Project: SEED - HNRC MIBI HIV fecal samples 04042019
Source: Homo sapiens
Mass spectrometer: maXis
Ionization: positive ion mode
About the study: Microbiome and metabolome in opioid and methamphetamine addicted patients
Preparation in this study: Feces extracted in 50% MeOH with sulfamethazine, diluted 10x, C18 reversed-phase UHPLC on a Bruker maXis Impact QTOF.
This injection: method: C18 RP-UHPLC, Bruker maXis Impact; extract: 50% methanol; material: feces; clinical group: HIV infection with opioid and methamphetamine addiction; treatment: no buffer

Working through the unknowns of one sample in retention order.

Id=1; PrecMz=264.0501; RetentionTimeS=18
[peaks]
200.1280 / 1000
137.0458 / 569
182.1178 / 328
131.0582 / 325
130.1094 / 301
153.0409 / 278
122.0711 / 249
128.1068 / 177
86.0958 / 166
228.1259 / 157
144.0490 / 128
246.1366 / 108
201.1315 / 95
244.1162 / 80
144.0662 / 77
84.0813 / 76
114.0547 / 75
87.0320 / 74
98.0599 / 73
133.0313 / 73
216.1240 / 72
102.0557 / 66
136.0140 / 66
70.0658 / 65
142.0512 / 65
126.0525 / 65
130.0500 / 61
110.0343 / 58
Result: Best ion formula, uncertain: C8H11KN5O3+. Another ion of the same compound would help confirm this. Some main peaks are unassigned, so the spectrum may be mixed.

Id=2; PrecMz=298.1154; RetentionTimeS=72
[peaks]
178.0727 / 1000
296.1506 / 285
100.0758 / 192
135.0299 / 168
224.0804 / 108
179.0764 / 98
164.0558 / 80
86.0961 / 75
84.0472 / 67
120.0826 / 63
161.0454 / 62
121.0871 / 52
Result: Best ion formula, uncertain: C11H16N5O5+. Confidence 0.76.
Fragment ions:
- m/z 86.0961 C5H12N+
- m/z 100.0758 C5H10NO+ (C6H6N4O4 lost)
- m/z 121.0871 C5H13O3+ (C6H3N5O2 lost)
- m/z 164.0558 C5H10NO5+ (C6H6N4 lost)
- m/z 178.0727 C7H8N5O+ (C4H8O4 lost)
- m/z 224.0804 C10H12N2O4+•

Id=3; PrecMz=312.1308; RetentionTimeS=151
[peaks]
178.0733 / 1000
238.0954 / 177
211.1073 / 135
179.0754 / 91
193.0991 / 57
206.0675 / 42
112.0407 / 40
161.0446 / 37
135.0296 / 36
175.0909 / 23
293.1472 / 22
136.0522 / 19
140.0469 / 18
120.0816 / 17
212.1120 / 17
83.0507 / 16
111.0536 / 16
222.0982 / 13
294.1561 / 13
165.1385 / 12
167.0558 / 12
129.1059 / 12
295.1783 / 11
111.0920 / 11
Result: Unassigned.

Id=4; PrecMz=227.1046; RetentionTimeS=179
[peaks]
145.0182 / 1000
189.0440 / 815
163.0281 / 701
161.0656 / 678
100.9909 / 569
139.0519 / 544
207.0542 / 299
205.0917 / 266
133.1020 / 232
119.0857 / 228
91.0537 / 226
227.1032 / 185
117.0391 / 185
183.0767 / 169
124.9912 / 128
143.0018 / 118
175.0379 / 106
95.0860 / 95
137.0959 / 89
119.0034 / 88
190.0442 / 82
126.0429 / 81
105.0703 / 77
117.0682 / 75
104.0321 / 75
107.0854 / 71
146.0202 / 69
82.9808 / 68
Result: Fragments with one fitting formula: 133.1020 C10H13+, 119.0857 C9H11+, 107.0854 C8H11+, 105.0703 C8H9+, 95.0860 C7H11+, 91.0537 C7H7+.

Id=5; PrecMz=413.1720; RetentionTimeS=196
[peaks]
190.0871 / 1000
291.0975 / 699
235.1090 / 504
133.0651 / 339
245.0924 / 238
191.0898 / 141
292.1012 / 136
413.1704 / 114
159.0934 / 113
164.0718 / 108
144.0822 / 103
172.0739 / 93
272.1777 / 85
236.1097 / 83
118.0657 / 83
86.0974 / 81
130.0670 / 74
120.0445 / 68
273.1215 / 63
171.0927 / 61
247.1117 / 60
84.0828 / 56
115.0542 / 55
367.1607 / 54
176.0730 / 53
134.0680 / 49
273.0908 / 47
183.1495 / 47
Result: C22H25N2O6+; most likely C22H24N2O6 as [M+H]+. No structure assigned. Likely class: Carboxylic acids and derivatives. Confidence 0.88.
Candidates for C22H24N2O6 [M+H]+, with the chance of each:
- O=C(O)CN1C(=O)C(NC(CC(O)c2ccccc2)C(=O)O)CCc2ccccc21 (in silico) 0.21
- not listed 0.79
Fragment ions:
- m/z 86.0974 C5H12N+
- m/z 115.0542 C9H7+
- m/z 118.0657 C8H8N+
- m/z 120.0445 C7H6NO+
- m/z 133.0651 C9H9O+
- m/z 164.0718 C9H10NO2+
- m/z 171.0927 C11H11N2+
- m/z 183.1495 C10H19N2O+
- m/z 190.0871 C11H12NO2+
- m/z 235.1090 C12H15N2O3+ (C10H10O3 lost)
- m/z 245.0924 C13H13N2O3+ (C9H12O3 lost)
- m/z 247.1117 C18H15O+ (C4H10N2O5 lost)
- m/z 273.0908 C19H13O2+ (C3H12N2O4 lost)
- m/z 291.0975 C14H15N2O5+ (C8H10O lost)

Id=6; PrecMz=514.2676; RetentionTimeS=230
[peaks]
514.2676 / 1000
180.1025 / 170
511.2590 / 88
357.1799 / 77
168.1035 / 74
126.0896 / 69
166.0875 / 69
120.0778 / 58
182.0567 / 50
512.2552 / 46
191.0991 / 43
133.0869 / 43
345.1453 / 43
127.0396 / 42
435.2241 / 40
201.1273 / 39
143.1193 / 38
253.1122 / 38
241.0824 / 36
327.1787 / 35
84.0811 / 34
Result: Fragments with one fitting formula: 166.0875 C9H12NO2+, 133.0869 C6H13O3+, 127.0396 C6H7O3+, 84.0811 C5H10N+.

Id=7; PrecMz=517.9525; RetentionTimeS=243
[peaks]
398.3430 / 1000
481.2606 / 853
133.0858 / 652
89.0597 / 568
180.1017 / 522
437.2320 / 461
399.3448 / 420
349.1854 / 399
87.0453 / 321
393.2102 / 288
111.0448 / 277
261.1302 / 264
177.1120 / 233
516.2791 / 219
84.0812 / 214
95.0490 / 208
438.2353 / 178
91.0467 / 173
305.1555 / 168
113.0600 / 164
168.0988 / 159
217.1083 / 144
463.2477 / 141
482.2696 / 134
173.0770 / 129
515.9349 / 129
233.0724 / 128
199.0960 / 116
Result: Fragments with one fitting formula: 111.0448 C6H7O2+, 89.0597 C4H9O2+, 84.0812 C5H10N+.

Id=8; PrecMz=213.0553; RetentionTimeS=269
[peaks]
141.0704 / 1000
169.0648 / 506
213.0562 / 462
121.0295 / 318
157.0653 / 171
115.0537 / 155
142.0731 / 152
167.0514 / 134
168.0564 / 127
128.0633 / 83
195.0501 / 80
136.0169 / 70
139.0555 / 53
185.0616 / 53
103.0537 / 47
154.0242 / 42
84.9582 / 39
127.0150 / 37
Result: [M+H]+ of C13H8O3, probably urolithin B, O=c1oc2cc(O)ccc2c2ccccc12. Likely class: Coumarins and derivatives. Confidence 0.82.
Candidates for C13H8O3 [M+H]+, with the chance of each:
- urolithin B, O=c1oc2cc(O)ccc2c2ccccc12 0.82
- 4-hydroxybenzo[c]chromen-6-one, O=c1oc2c(O)cccc2c2ccccc12 0.04
- not listed 0.14
Fragment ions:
- m/z 115.0537 C9H7+ (C4H2O3 lost)
- m/z 121.0295 C7H5O2+ (C6H4O lost)
- m/z 139.0555 C11H7+ (C2H2O3 lost)
- m/z 141.0704 C11H9+ (C2O3 lost)
- m/z 157.0653 C11H9O+ (C2O2 lost)
- m/z 169.0648 C12H9O+ (CO2 lost)
- m/z 213.0562 precursor
